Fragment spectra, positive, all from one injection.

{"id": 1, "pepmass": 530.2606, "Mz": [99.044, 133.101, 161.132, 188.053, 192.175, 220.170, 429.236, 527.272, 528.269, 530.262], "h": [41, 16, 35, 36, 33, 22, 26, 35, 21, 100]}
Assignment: Small ions: 161.132 C12H17+, 133.101 C10H13+, 99.044 C5H7O2+. No confident formula. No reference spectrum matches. Retention time: 10.1 min.

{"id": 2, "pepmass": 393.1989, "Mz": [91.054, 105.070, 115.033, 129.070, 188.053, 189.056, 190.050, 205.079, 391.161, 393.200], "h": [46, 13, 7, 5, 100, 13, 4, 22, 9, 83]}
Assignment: Best ion formula, uncertain: C24H29N2OS+. Retention time: 10.2 min.
Assigned peaks: 91.054 = C7H7+; 105.070 = C8H9+; 115.033 = C4H7N2S+; 129.070 = C10H9+; 188.053 = C11H10NS+; 205.079 = C11H13N2S+; 393.200 = C24H29N2OS+ precursor

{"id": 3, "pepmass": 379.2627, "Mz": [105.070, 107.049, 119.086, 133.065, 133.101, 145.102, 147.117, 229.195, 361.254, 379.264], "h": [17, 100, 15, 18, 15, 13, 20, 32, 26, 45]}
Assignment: Best ion formula, uncertain: C26H35O2+. Retention time: 10.2 min.
Assigned peaks: 105.070 = C8H9+; 107.049 = C7H7O+; 119.086 = C9H11+; 133.065 = C9H9O+; 133.101 = C10H13+; 145.102 = C11H13+; 147.117 = C11H15+; 229.195 = C17H25+; 379.264 = C26H35O2+ precursor

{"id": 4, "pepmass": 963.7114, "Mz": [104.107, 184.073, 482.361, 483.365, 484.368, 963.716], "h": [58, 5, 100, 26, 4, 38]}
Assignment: Best ion formula, uncertain: C48H105N2O12P2+. Likely class: Glycerophospholipids. Retention time: 10.2 min.
Assigned peaks: 104.107 = C5H14NO+; 184.073 = C5H15NO4P+; 963.716 = C48H105N2O12P2+ precursor

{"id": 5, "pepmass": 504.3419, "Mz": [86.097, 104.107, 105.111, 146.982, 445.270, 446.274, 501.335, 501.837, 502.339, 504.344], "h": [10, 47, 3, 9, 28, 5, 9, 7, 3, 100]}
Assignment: Likely the lipid LPC O-16:0 (C24H52NO6P, [M+Na]+). Another ion of the same compound would help confirm this. Retention time: 10.3 min.
Assigned peaks: 86.097 = C5H12N+; 104.107 = C5H14NO+; 146.982 = C2H5NaO4P+

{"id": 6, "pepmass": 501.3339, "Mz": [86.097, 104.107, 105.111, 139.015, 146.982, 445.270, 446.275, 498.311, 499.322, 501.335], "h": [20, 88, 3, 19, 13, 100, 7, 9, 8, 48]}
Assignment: Precursor loses C4H8 to 445.270. Small ions: 104.107 C5H14NO+, 86.097 C5H12N+. No confident formula. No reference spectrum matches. Retention time: 10.3 min.

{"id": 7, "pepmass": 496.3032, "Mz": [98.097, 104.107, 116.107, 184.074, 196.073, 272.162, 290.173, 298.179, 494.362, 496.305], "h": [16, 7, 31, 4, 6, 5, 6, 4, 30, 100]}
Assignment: C28H43NNaO5+; most likely C28H43NO5 as [M+Na]+. No structure assigned. A better scan would help confirm this. Retention time: 10.3 min.
Assigned peaks: 98.097 = C6H12N+; 104.107 = C5H14NO+; 116.107 = C6H14NO+; 196.073 = C11H11NNaO+; 298.179 = C19H24NO2+; 496.305 = C28H43NNaO5+ precursor

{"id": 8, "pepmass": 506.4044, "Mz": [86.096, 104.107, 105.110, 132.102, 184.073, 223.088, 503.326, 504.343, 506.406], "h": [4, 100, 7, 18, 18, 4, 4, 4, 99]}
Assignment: Small ions: 132.102 C6H14NO2+, 104.107 C5H14NO+. Ranked ion formulas (unconfirmed): C27H56NO7+ (score 0.71, explains 71%). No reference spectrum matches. Retention time: 10.6 min.

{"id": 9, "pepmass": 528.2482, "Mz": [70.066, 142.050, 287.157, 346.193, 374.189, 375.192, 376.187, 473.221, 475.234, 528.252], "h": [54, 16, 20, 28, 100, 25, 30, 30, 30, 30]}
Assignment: Small ions: 142.050 C6H8NO3+, 70.066 C4H8N+. No confident formula. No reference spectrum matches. Retention time: 10.6 min.

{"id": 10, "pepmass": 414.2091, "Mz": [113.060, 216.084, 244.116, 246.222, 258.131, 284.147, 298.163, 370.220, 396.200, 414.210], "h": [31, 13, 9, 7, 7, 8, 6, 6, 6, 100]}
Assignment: Precursor loses CO2 to 370.220. Ranked ion formulas (unconfirmed): C18H33NNaO8+ (score 0.60, explains 84%); C24H32NO3S+ (score 0.39, explains 78%). If right, neutral C18H33NO8, [M+Na]+. Assuming C18H33NNaO8+: peaks explained: 396.200 C18H31NNaO7+, 370.220 C17H33NNaO6+, 298.163 C15H24NO5+, 258.131 C10H21NNaO5+, 244.116 C9H19NNaO5+, 216.084 C7H15NNaO5+, 113.060 C6H9O2+. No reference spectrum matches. Retention time: 10.7 min.

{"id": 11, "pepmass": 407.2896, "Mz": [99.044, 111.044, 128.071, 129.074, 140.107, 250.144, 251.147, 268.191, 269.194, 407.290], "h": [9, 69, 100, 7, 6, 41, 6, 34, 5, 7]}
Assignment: [M+H]+ of C23H38N2O4, probably Ypaoamide B, COC(=CC(=O)N1C(=O)C=CC1CC(C)C)CCNC(=O)CCCCC(C)(C)C. Likely class: Carboxylic acids and derivatives. Retention time: 10.8 min.
Assigned peaks: 99.044 = C5H7O2+; 111.044 = C6H7O2+; 128.071 = C6H10NO2+; 140.107 = C8H14NO+; 250.144 = C14H20NO3+; 268.191 = C15H26NO3+; 407.290 = C23H39N2O4+ precursor
Possible structures for C23H38N2O4 [M+H]+ (probability): Ypaoamide B, COC(=CC(=O)N1C(=O)C=CC1CC(C)C)CCNC(=O)CCCCC(C)(C)C, p=0.74; not listed, p=0.26

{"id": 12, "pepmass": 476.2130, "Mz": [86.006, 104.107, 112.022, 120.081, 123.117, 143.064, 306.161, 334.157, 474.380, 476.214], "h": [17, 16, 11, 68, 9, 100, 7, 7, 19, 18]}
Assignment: Small ions: 123.117 C9H15+, 120.081 C8H10N+, 104.107 C5H14NO+. No confident formula. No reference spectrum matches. Retention time: 10.8 min.

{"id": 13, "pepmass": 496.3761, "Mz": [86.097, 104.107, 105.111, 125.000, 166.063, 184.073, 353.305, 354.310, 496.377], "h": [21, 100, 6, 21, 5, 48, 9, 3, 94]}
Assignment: Likely the lipid LPC O-17:0 (C25H54NO6P, [M+H]+). Retention time: 11.0 min.
Assigned peaks: 86.097 = C5H12N+; 104.107 = C5H14NO+; 125.000 = C2H6O4P+; 166.063 = C5H13NO3P+; 184.073 = C5H15NO4P+; 353.305 = C22H41O3+; 496.377 = C25H55NO6P+ precursor

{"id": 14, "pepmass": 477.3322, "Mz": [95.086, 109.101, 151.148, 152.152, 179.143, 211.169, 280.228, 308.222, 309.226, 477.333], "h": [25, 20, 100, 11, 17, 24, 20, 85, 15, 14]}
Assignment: Small ions: 151.148 C11H19+, 109.101 C8H13+, 95.086 C7H11+. Ranked ion formulas (unconfirmed): C27H45N2O5+ (score 0.23, explains 85%). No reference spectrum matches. Retention time: 11.0 min.

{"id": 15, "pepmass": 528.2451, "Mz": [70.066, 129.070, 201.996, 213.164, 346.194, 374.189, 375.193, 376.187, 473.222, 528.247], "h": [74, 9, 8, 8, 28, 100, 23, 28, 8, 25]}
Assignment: Small ions: 129.070 C10H9+, 70.066 C4H8N+. No confident formula. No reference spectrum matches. Retention time: 11.1 min.

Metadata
Sample origin: Callyspongia (sponge)
Study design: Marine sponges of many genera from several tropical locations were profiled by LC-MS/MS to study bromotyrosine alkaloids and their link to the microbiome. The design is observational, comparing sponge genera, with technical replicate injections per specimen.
Sample metadata: extract: dichloromethane-methanol (1:1); material: frozen sponge tissue; method: C18 reversed phase, positive ESI, Bruker ImpactII Qq-TOF; setting: Solomon Islands
Study: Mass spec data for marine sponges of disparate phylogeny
Keywords: Marine sponge, Natural products
Repository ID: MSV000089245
